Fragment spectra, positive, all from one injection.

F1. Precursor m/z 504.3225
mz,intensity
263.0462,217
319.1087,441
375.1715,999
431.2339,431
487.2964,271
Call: [M+NH4]+ of C29H43O4P; best candidate, uncertain: CC(C)(C)c1cc2c(c(C(C)(C)C)c1)OP(=O)(O)Oc1c(cc(C(C)(C)C)cc1C(C)(C)C)C2. Retention 6.4 min.
Peaks: m/z 263.0462 C13H12O4P+; m/z 319.1087 C17H20O4P+; m/z 375.1715 C21H28O4P+; m/z 431.2339 C25H36O4P+ (loss of C4H11N); m/z 487.2964 C29H44O4P+ (loss of NH3)
Ranked candidates for C29H43O4P [M+NH4]+: CC(C)(C)c1cc2c(c(C(C)(C)C)c1)OP(=O)(O)Oc1c(cc(C(C)(C)C)cc1C(C)(C)C)C2: 0.63; none of these: 0.37

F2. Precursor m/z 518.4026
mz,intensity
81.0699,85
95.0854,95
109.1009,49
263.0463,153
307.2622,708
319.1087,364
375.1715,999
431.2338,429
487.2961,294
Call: Ion formula probably C28H56NO7+. Some main peaks are unassigned, so the spectrum may be mixed. Retention 6.4 min.

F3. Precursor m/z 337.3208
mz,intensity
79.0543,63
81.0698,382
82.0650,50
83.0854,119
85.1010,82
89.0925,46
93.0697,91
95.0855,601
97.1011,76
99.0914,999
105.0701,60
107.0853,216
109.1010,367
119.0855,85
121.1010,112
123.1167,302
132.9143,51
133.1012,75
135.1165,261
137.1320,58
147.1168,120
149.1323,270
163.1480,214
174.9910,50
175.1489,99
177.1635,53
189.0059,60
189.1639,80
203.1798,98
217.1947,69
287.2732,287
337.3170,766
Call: Ion formula probably C21H41N2O+. Retention 6.4 min.
Peaks: m/z 79.0543 C6H7+; m/z 81.0698 C6H9+; m/z 82.0650 C5H8N+; m/z 83.0854 C6H11+; m/z 85.1010 C6H13+; m/z 93.0697 C7H9+; m/z 95.0855 C7H11+; m/z 97.1011 C7H13+; m/z 99.0914 C5H11N2+; m/z 105.0701 C8H9+; m/z 107.0853 C8H11+; m/z 109.1010 C8H13+; m/z 119.0855 C9H11+; m/z 121.1010 C9H13+; m/z 123.1167 C9H15+; m/z 133.1012 C10H13+; m/z 135.1165 C10H15+; m/z 137.1320 C10H17+; m/z 147.1168 C11H15+; m/z 149.1323 C11H17+; m/z 163.1480 C12H19+; m/z 175.1489 C13H19+; m/z 177.1635 C13H21+; m/z 337.3170 C21H41N2O+ (precursor)

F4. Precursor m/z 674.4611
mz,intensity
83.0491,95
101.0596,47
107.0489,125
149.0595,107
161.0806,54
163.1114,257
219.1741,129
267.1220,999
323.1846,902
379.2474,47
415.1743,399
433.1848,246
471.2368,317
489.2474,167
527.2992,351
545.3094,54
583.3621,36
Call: [M+NH4]+ of C39H60O8, probably CC(C)(C)c1cc(CCC(=O)OCC(CO)(CO)COC(=O)CCc2cc(C(C)(C)C)c(O)c(C(C)(C)C)c2)cc(C(C)(C)C)c1O. Retention 6.5 min.
Peaks: m/z 83.0491 C5H7O+; m/z 101.0596 C5H9O2+; m/z 107.0489 C7H7O+ hydroxybenzyl; m/z 149.0595 C9H9O2+; m/z 161.0806 C7H13O4+; m/z 163.1114 C11H15O+; m/z 219.1741 C15H23O+; m/z 267.1220 C14H19O5+; m/z 323.1846 C18H27O5+; m/z 379.2474 C22H35O5+; m/z 433.1848 C23H29O8+; m/z 489.2474 C27H37O8+; m/z 545.3094 C31H45O8+
Ranked candidates for C39H60O8 [M+NH4]+: CC(C)(C)c1cc(CCC(=O)OCC(CO)(CO)COC(=O)CCc2cc(C(C)(C)C)c(O)c(C(C)(C)C)c2)cc(C(C)(C)C)c1O: 0.77; none of these: 0.23

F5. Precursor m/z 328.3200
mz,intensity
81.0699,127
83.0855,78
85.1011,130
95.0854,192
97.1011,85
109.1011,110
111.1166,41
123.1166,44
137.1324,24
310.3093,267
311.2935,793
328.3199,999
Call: Likely NAE 18:0, CCCCCCCCCCCCCCCCCC(=O)NCCO or a close isomer (C20H41NO2, [M+H]+). Retention 6.5 min.
Peaks: m/z 81.0699 C6H9+; m/z 83.0855 C6H11+; m/z 85.1011 C6H13+; m/z 95.0854 C7H11+; m/z 97.1011 C7H13+; m/z 109.1011 C8H13+; m/z 111.1166 C8H15+; m/z 123.1166 C9H15+; m/z 310.3093 C20H40NO+ (loss of H2O); m/z 311.2935 C20H39O2+ (loss of NH3); m/z 328.3199 C20H42NO2+ (precursor)
Ranked candidates for C20H41NO2 [M+H]+: NAE 18:0, CCCCCCCCCCCCCCCCCC(=O)NCCO: 0.82; none of these: 0.18

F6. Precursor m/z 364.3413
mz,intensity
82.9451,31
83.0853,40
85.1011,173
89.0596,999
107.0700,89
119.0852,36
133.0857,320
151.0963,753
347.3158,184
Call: [M+NH4]+ of C20H42O4; a weak lead is 2-[2-(2-tetradecoxyethoxy)ethoxy]ethanol, CCCCCCCCCCCCCCOCCOCCOCCO or something close to it. Retention 6.5 min.
Peaks: m/z 85.1011 C6H13+; m/z 107.0700 C4H11O3+; m/z 151.0963 C6H15O4+; m/z 347.3158 C20H43O4+ (loss of NH3)
Ranked candidates for C20H42O4 [M+NH4]+: 2-[2-(2-tetradecoxyethoxy)ethoxy]ethanol, CCCCCCCCCCCCCCOCCOCCOCCO: 0.61; none of these: 0.39

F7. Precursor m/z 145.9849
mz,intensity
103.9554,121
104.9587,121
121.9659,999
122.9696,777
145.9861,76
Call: Reads as inorganic or metal-containing ion. Retention 6.5 min.

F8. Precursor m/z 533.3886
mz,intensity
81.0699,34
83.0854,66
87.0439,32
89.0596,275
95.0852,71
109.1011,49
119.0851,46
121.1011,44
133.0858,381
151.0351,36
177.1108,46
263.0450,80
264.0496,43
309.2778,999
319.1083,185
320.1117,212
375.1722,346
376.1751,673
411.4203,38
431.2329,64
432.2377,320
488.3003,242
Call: By mass alone: 133.0858 C6H13O3+, 95.0852 C7H11+, 89.0596 C4H9O2+, 83.0854 C6H11+. Retention 6.5 min.

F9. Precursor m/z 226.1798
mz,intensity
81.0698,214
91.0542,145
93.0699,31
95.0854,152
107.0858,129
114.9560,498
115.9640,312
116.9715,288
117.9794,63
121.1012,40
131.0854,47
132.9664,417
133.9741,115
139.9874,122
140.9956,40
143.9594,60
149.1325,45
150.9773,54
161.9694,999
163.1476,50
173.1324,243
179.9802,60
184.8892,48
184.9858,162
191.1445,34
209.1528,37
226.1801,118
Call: Ion formula probably C13H24NO2+. A better scan would help confirm this. Some main peaks are unassigned, so the spectrum may be mixed. Retention 6.7 min.

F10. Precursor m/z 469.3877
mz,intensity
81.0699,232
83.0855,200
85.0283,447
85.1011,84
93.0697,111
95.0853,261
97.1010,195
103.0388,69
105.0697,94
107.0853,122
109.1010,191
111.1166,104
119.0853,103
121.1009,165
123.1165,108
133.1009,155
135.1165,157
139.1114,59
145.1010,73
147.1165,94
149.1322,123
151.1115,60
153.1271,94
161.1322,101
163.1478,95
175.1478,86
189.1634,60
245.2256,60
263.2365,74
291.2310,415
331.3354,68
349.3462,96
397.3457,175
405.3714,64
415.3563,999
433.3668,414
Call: Ion formula probably C28H53O5+. Retention 6.7 min.
Peaks: m/z 81.0699 C6H9+; m/z 83.0855 C6H11+; m/z 85.0283 C4H5O2+; m/z 85.1011 C6H13+; m/z 93.0697 C7H9+; m/z 95.0853 C7H11+; m/z 97.1010 C7H13+; m/z 103.0388 C4H7O3+; m/z 105.0697 C8H9+; m/z 107.0853 C8H11+; m/z 109.1010 C8H13+; m/z 111.1166 C8H15+; m/z 119.0853 C9H11+; m/z 121.1009 C9H13+; m/z 123.1165 C9H15+; m/z 133.1009 C10H13+; m/z 135.1165 C10H15+; m/z 139.1114 C9H15O+; m/z 145.1010 C11H13+; m/z 147.1165 C11H15+; m/z 149.1322 C11H17+; m/z 151.1115 C10H15O+; m/z 153.1271 C10H17O+; m/z 161.1322 C12H17+; m/z 163.1478 C12H19+; m/z 175.1478 C13H19+; m/z 189.1634 C14H21+; m/z 245.2256 C18H29+; m/z 263.2365 C18H31O+; m/z 331.3354 C24H43+; m/z 349.3462 C24H45O+; m/z 397.3457 C28H45O+ (loss of H8O4); m/z 405.3714 C27H49O2+ (loss of CH2O2 + H2O); m/z 415.3563 C28H47O2+ (loss of 3 H2O); m/z 433.3668 C28H49O3+ (loss of 2 H2O)

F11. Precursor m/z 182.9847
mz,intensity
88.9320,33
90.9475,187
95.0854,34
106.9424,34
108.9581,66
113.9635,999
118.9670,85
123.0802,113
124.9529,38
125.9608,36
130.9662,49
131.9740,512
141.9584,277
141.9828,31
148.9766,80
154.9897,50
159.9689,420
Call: Reads as inorganic or metal-containing ion. Retention 6.7 min.

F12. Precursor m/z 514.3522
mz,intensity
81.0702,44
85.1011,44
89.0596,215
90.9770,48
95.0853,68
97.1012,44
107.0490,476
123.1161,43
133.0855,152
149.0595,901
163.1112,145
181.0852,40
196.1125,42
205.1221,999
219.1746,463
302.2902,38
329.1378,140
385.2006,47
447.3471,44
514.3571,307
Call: Likely formula C31H44O5 ([M+NH4]+, ion C31H48NO5+). Retention 6.8 min.
Peaks: m/z 81.0702 C6H9+; m/z 85.1011 C6H13+; m/z 95.0853 C7H11+; m/z 97.1012 C7H13+; m/z 107.0490 C7H7O+; m/z 123.1161 C9H15+; m/z 149.0595 C9H9O2+; m/z 163.1112 C11H15O+; m/z 181.0852 C10H13O3+; m/z 196.1125 C14H14N+; m/z 205.1221 C13H17O2+; m/z 219.1746 C15H23O+; m/z 329.1378 C19H21O5+; m/z 385.2006 C23H29O5+; m/z 447.3471 C28H47O4+ (loss of C3HNO); m/z 514.3571 C31H48NO5+ (precursor)
Ranked candidates for C31H44O5 [M+NH4]+: Cc1cc(CCC(=O)O)cc(C(C)(C)C)c1OC(=O)CCc1cc(C(C)(C)C)c(O)c(C(C)(C)C)c1: 0.15; none of these: 0.85

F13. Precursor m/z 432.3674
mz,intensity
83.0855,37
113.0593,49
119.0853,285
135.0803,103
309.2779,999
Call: Likely formula C24H46O5 ([M+NH4]+, ion C24H50NO5+). Some main peaks are unassigned, so the spectrum may be mixed. Retention 6.8 min.

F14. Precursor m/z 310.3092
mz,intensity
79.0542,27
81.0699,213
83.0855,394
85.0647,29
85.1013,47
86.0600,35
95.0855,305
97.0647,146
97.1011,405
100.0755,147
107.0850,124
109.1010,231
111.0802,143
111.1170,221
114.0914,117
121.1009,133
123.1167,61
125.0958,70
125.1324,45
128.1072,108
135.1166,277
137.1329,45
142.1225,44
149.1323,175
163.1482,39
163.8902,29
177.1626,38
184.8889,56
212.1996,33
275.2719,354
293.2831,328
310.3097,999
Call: Likely formula C20H39NO ([M+H]+, ion C20H40NO+). Retention 6.9 min.
Peaks: m/z 79.0542 C6H7+; m/z 81.0699 C6H9+; m/z 83.0855 C6H11+; m/z 85.0647 C5H9O+; m/z 85.1013 C6H13+; m/z 86.0600 C4H8NO+; m/z 95.0855 C7H11+; m/z 97.0647 C6H9O+; m/z 97.1011 C7H13+; m/z 100.0755 C5H10NO+; m/z 107.0850 C8H11+; m/z 109.1010 C8H13+; m/z 111.0802 C7H11O+; m/z 111.1170 C8H15+; m/z 114.0914 C6H12NO+; m/z 121.1009 C9H13+; m/z 123.1167 C9H15+; m/z 125.0958 C8H13O+; m/z 125.1324 C9H17+; m/z 128.1072 C7H14NO+; m/z 135.1166 C10H15+; m/z 137.1329 C10H17+; m/z 142.1225 C8H16NO+; m/z 149.1323 C11H17+; m/z 163.1482 C12H19+; m/z 212.1996 C13H26NO+ (loss of C7H14); m/z 275.2719 C20H35+ (loss of H2O + NH3); m/z 293.2831 C20H37O+ (loss of NH3); m/z 310.3097 C20H40NO+ (precursor)

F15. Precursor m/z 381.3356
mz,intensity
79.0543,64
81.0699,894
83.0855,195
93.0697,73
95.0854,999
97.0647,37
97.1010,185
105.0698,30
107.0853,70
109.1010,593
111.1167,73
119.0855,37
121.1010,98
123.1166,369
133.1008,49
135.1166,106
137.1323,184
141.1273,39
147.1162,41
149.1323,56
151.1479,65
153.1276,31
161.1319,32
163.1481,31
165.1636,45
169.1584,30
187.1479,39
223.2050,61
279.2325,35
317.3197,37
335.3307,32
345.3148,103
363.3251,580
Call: Tentatively the lipid FA 24:1;O2 (C24H46O4, [M+H-H2O]+). Retention 6.9 min.
Peaks: m/z 79.0543 C6H7+; m/z 81.0699 C6H9+; m/z 83.0855 C6H11+; m/z 93.0697 C7H9+; m/z 95.0854 C7H11+; m/z 97.1010 C7H13+; m/z 107.0853 C8H11+; m/z 109.1010 C8H13+; m/z 111.1167 C8H15+; m/z 121.1010 C9H13+; m/z 123.1166 C9H15+; m/z 133.1008 C10H13+; m/z 135.1166 C10H15+; m/z 137.1323 C10H17+; m/z 147.1162 C11H15+; m/z 149.1323 C11H17+; m/z 151.1479 C11H19+; m/z 165.1636 C12H21+; m/z 223.2050 C15H27O+; m/z 345.3148 C24H41O+ (loss of 2 H2O); m/z 363.3251 C24H43O2+ (loss of H2O)

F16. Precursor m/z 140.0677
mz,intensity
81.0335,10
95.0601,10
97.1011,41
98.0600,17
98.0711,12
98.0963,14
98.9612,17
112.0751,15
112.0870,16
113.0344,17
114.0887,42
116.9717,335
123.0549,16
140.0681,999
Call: Reads as inorganic or metal-containing ion. A better scan would help confirm this. Retention 7.0 min.

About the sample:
Sample origin: Homo sapiens
Acquired on: Q Exactive
Preparation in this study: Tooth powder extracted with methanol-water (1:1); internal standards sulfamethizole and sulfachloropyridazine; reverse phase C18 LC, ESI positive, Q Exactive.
Extract: methanol-water (1:1)
Clinical group: no disease reported
Material: tooth powder
Method: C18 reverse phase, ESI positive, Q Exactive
Title: phase2 1000 teeth
Tags: Teeth, Stains
Accession: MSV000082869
